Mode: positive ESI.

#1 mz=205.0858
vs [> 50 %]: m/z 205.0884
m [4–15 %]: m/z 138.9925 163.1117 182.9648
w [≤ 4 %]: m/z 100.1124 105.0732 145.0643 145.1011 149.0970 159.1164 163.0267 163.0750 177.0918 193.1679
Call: Precursor loses CO to 177.0918, C2H2O to 163.0750, C2H4O2 to 145.0643. Small ions: 145.1011 C11H13+, 100.1124 C6H14N+. No formula scored well. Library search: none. Eluted at 231 s.

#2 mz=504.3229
vs [> 50 %]: m/z 375.1721 [C21H28O4P+] 431.2343 [C25H36O4P+ (loss of C4H11N)]
s [15–50 %]: m/z 487.2974 [C29H44O4P+ (loss of NH3)]
m [4–15 %]: m/z 319.1093 [C17H20O4P+]
Call: Ion formula probably C29H47NO4P+. Eluted at 361 s.
Chance of each structure for C29H43O4P [M+NH4]+: CC(C)(C)c1cc2c(c(C(C)(C)C)c1)OP(=O)(O)Oc1c(cc(C(C)(C)C)cc1C(C)(C)C)C2 0.47; not listed 0.53

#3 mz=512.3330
vs [> 50 %]: m/z 184.0733 [C5H15NO4P+]
s [15–50 %]: m/z 104.1069 [C5H14NO+] 512.3348 [C24H51NO8P+ precursor]
m [4–15 %]: m/z 494.3248 [C24H49NO7P+ (loss of H2O)]
w [≤ 4 %]: m/z 258.1104 311.2589
Call: Tentatively the lipid LPC 16:0;O (C24H50NO8P, [M+H]+). Eluted at 219 s.

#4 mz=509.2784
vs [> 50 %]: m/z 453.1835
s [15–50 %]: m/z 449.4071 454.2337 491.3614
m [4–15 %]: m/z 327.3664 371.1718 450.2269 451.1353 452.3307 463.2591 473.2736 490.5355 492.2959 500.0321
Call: The ion is C29H43NaO4P+. Another ion of the same compound would help confirm this. Much of the strong signal is not assigned to this ion. Eluted at 367 s.

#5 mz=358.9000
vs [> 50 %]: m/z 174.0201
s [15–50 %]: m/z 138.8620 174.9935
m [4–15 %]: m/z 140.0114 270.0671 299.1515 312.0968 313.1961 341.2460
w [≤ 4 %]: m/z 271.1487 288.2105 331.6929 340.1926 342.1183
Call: Reads as inorganic or metal-containing ion. A better scan would help confirm this. Eluted at 182 s.

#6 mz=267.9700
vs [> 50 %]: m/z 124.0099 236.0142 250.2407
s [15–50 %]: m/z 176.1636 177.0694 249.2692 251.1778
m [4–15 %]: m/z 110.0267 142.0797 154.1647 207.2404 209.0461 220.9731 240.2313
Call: Reads as inorganic or metal-containing ion. A better scan would help confirm this. Eluted at 181 s.

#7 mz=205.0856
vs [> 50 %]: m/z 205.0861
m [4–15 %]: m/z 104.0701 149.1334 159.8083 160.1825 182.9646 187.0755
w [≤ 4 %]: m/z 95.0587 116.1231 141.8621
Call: Ion formula probably C12H13O3+. A better scan would help confirm this. Eluted at 367 s.

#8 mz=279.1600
vs [> 50 %]: m/z 149.0233 [C8H5O3+]
s [15–50 %]: m/z 229.9237
m [4–15 %]: m/z 239.9221
w [≤ 4 %]: m/z 239.9022
Call: C16H23O4+; most likely C16H22O4 as [M+H]+. No structure assigned. Likely class: Benzene and substituted derivatives. Eluted at 363 s.
Chance of each structure for C16H22O4 [M+H]+: Dibutyl phthalate, CCCCOC(=O)c1ccccc1C(=O)OCCCC 0.30; Diisobutyl phthalate, CC(C)COC(=O)c1ccccc1C(=O)OCC(C)C 0.08; MEHP, CCCCC(CC)COC(=O)c1ccccc1C(=O)O 0.05; Octyl hydrogen phthalate, CCCCCCCCOC(=O)c1ccccc1C(=O)O 0.05; not listed 0.52

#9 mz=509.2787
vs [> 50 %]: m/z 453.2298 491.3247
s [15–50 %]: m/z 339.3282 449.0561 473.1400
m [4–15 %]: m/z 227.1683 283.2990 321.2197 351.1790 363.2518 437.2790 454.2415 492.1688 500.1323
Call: The ion is C29H43NaO4P+. Another ion of the same compound would help confirm this. Eluted at 328 s.

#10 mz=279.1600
vs [> 50 %]: m/z 149.0233 [C8H5O3+]
s [15–50 %]: m/z 229.9237
m [4–15 %]: m/z 239.9212
w [≤ 4 %]: m/z 201.0475 249.9035
Call: C16H23O4+; most likely C16H22O4 as [M+H]+. No structure assigned. Eluted at 341 s.
Chance of each structure for C16H22O4 [M+H]+: Dibutyl phthalate, CCCCOC(=O)c1ccccc1C(=O)OCCCC 0.30; Diisobutyl phthalate, CC(C)COC(=O)c1ccccc1C(=O)OCC(C)C 0.08; MEHP, CCCCC(CC)COC(=O)c1ccccc1C(=O)O 0.05; Octyl hydrogen phthalate, CCCCCCCCOC(=O)c1ccccc1C(=O)O 0.05; not listed 0.52

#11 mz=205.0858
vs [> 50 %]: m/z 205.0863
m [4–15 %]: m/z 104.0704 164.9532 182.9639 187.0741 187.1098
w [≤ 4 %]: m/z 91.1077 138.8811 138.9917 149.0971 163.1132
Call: Ion formula probably C12H13O3+. A better scan would help confirm this. Eluted at 336 s.

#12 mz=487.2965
vs [> 50 %]: m/z 375.1722 [C21H28O4P+]
s [15–50 %]: m/z 319.1093 [C17H20O4P+] 431.2345 [C25H36O4P+ (loss of C4H8)]
Call: Tentatively CC(C)(C)c1cc2c(c(C(C)(C)C)c1)OP(=O)(O)Oc1c(cc(C(C)(C)C)cc1C(C)(C)C)C2 (C29H43O4P, [M+H]+). Likely class: Organic phosphoric acids and derivatives. Eluted at 352 s.
Chance of each structure for C29H43O4P [M+H]+: CC(C)(C)c1cc2c(c(C(C)(C)C)c1)OP(=O)(O)Oc1c(cc(C(C)(C)C)cc1C(C)(C)C)C2 0.53; CC(C)(C)c1ccc2c(C(C)(C)C)c1Cc1c(C(C)(C)C)ccc(c1C(C)(C)C)OP(=O)(O)O2 0.04; COP1(=O)Oc2c(cc(C(C)(C)C)cc2C(C)(C)C)-c2cc(C(C)(C)C)cc(C(C)(C)C)c2O1 0.04; CC(C)(C)c1cc2c(c(C(C)(C)C)c1)Cc1c(cc(C(C)(C)C)cc1C(C)(C)C)OP(=O)(O)O2 0.04; not listed 0.35

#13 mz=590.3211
vs [> 50 %]: m/z 146.9819 [C2H5NaO4P+] 531.2480 [C27H41NaO7P+ (loss of C3H9N)]
s [15–50 %]: m/z 104.1069 [C5H14NO+] 385.2740 [C25H37O3+] 407.2556
m [4–15 %]: m/z 133.0860 247.2056 [C17H27O+] 291.2323 [C19H31O2+] 590.3221 [C30H50NNaO7P+ precursor]
w [≤ 4 %]: m/z 165.0911
Call: Likely the lipid LPC 22:6 (C30H50NO7P, [M+Na]+). Eluted at 385 s.

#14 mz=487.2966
vs [> 50 %]: m/z 375.1723 [C21H28O4P+]
s [15–50 %]: m/z 319.1094 [C17H20O4P+] 431.2346 [C25H36O4P+ (loss of C4H8)]
m [4–15 %]: m/z 320.8544
w [≤ 4 %]: m/z 318.8573 330.8503 445.9261
Call: Tentatively CC(C)(C)c1cc2c(c(C(C)(C)C)c1)OP(=O)(O)Oc1c(cc(C(C)(C)C)cc1C(C)(C)C)C2 (C29H43O4P, [M+H]+). Likely class: Organic phosphoric acids and derivatives. Eluted at 310 s.
Chance of each structure for C29H43O4P [M+H]+: CC(C)(C)c1cc2c(c(C(C)(C)C)c1)OP(=O)(O)Oc1c(cc(C(C)(C)C)cc1C(C)(C)C)C2 0.52; not listed 0.48

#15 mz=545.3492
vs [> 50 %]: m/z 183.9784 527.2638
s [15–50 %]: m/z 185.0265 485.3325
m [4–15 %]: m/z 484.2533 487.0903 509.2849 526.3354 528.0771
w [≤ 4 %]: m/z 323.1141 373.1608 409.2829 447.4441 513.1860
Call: Ion formula probably C31H50N2O4P+. Another ion of the same compound would help confirm this. Eluted at 375 s.

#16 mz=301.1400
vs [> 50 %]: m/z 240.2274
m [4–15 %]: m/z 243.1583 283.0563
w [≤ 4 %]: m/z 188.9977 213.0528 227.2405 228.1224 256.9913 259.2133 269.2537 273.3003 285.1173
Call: The ion is C16H22NaO4+. Another ion of the same compound would help confirm this. Much of the strong signal is not assigned to this ion. Eluted at 380 s.

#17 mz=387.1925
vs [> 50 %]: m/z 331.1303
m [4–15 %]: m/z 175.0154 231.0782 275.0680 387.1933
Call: Precursor loses C4H8 to 331.1303. Tentative formulas, best first: C19H32O6P+ (score 0.56, explains 100%); C24H28NaO3+ (score 0.08, explains 100%). Top candidate: [M+H]+ of C19H31O6P. If C19H32O6P+: assigned ions: 331.1303 C15H24O6P+, 275.0680 C11H16O6P+, 231.0782 C10H16O4P+, 175.0154 C6H8O4P+. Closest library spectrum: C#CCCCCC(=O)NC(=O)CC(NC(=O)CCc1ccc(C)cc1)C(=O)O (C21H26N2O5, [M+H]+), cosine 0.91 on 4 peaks; too weak to name it. Eluted at 272 s.

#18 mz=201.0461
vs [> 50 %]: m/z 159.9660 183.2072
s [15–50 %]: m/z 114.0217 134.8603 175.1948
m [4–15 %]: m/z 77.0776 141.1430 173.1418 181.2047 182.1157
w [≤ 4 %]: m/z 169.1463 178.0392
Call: The ion is C13H10Cl+. A better scan would help confirm this. Much of the strong signal is not assigned to this ion. Eluted at 202 s.

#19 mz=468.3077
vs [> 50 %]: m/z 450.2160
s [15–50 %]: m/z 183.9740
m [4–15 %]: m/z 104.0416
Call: The ion is C22H47NO7P+. A better scan would help confirm this. Much of the strong signal is not assigned to this ion. Eluted at 380 s.

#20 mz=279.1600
vs [> 50 %]: m/z 149.0233 [C8H5O3+]
s [15–50 %]: m/z 229.9240
m [4–15 %]: m/z 201.0461 239.9219
Call: C16H23O4+; most likely C16H22O4 as [M+H]+. No structure assigned. Likely class: Benzene and substituted derivatives. Eluted at 308 s.
Chance of each structure for C16H22O4 [M+H]+: Dibutyl phthalate, CCCCOC(=O)c1ccccc1C(=O)OCCCC 0.30; Diisobutyl phthalate, CC(C)COC(=O)c1ccccc1C(=O)OCC(C)C 0.08; MEHP, CCCCC(CC)COC(=O)c1ccccc1C(=O)O 0.05; Octyl hydrogen phthalate, CCCCCCCCOC(=O)c1ccccc1C(=O)O 0.05; not listed 0.52

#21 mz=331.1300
vs [> 50 %]: m/z 175.0156 [C6H8O4P+] 331.1309 [C15H24O6P+ precursor]
s [15–50 %]: m/z 231.0783 [C10H16O4P+] 275.0683 [C11H16O6P+ (loss of C4H8)]
m [4–15 %]: m/z 101.0596 [C5H9O2+] 186.0583 227.0472 [C10H12O4P+]
w [≤ 4 %]: m/z 145.1045 181.0262
Call: Ion formula probably C15H24O6P+. Eluted at 265 s.
Chance of each structure for C15H23O6P [M+H]+: CCCCOP(=O)(OCC1(CO)COC1)Oc1ccccc1 (in silico) 0.15; not listed 0.85

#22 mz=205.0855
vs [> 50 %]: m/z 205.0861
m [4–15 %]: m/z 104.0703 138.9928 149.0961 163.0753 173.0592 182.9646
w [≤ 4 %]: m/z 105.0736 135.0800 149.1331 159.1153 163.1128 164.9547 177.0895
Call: Ion formula probably C12H13O3+. A better scan would help confirm this. Eluted at 280 s.

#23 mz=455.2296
vs [> 50 %]: m/z 331.1300 [C18H15N6O+] 387.1931 [C22H23N6O+ (loss of C3H4N2)]
m [4–15 %]: m/z 316.8570 366.8909 405.7907 415.7836
w [≤ 4 %]: m/z 97.9143 284.8507 359.8748 434.2864 440.8870
Call: Ion formula probably C25H27N8O+. A better scan would help confirm this. Eluted at 275 s.

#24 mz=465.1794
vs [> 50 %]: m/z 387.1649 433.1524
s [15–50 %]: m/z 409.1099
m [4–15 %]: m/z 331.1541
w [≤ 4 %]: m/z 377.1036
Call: Tentative formulas, best first: C21H29N4O6S+ (score 0.17, explains 78%). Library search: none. Eluted at 270 s.

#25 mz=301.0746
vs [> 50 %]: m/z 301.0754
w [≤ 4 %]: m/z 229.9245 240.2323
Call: Ion formula probably C14H13N4O2S+. Eluted at 221 s.

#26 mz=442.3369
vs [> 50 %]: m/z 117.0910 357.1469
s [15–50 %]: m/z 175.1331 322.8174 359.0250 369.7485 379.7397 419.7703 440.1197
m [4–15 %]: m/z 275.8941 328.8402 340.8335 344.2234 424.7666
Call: Ion formula probably C21H48NO8+. Much of the strong signal is not assigned to this ion. Eluted at 195 s.

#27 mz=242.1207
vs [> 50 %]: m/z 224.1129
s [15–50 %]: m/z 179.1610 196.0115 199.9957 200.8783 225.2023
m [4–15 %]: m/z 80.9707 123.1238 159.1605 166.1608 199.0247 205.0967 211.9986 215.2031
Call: Ion formula probably C12H20NO2S+. A better scan would help confirm this. Much of the strong signal is not assigned to this ion. Eluted at 326 s.

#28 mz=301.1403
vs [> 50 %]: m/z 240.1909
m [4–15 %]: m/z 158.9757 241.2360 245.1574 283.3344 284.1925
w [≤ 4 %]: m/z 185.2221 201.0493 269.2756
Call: The ion is C16H22NaO4+. Another ion of the same compound would help confirm this. Much of the strong signal is not assigned to this ion. Eluted at 356 s.

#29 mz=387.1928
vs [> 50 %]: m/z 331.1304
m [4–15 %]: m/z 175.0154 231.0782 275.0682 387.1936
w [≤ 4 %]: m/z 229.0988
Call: Precursor loses C4H8 to 331.1304. Tentative formulas, best first: C19H32O6P+ (score 0.38, explains 95%). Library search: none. Eluted at 295 s.

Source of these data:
Source: Homo sapiens
Acquired on: LTQ Velos ETD
Study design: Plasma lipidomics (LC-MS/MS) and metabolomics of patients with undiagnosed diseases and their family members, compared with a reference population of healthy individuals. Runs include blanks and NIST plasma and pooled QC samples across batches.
This injection: clinical group: undiagnosed disease network participant (proband or relative); method: LC-MS/MS lipidomics, positive mode; material: blood plasma
Dataset: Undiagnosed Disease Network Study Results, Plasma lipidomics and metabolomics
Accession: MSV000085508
